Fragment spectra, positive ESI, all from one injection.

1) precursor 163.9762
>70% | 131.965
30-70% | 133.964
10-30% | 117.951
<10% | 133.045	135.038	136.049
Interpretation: Probably not a sample metabolite as such: iron adduct ion, FeC3H8O4+. This scan alone may not settle the call. Elutes at 16.4 min.

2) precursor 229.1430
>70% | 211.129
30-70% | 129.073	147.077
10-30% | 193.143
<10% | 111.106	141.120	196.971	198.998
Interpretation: Ion formula probably C12H21O4+. This scan alone may not settle the call. Elutes at 16.1 min.

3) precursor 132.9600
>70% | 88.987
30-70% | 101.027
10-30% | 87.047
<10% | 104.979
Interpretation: Likely inorganic or metal-containing ion. This scan alone may not settle the call. Elutes at 16.2 min.

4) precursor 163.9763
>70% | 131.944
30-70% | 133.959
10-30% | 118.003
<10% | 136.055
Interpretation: Likely inorganic or metal-containing ion. This scan alone may not settle the call. Elutes at 16.5 min.

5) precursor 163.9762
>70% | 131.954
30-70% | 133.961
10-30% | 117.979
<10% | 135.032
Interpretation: Likely inorganic or metal-containing ion. This scan alone may not settle the call. Elutes at 16.5 min.

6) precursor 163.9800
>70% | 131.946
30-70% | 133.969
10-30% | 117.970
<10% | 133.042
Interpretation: Likely inorganic or metal-containing ion. This scan alone may not settle the call. Elutes at 16.5 min.

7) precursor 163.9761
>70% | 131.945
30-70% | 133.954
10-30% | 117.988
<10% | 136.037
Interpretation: Likely inorganic or metal-containing ion. Elutes at 16.4 min.

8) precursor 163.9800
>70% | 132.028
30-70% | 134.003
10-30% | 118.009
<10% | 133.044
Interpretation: Likely inorganic or metal-containing ion. This scan alone may not settle the call. Elutes at 16.5 min.

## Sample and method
Acquired on: LTQ Orbitrap Velos (Thermo Scientific)
Study design: Untargeted metabolomics of maternal plasma to study metabolic changes across the three trimesters of pregnancy. Runs are individual plasma samples and pooled QC injections acquired in two batches in positive mode.
Preparation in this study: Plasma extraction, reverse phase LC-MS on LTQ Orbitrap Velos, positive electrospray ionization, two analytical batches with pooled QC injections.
Run details: run type: pooled QC
Title: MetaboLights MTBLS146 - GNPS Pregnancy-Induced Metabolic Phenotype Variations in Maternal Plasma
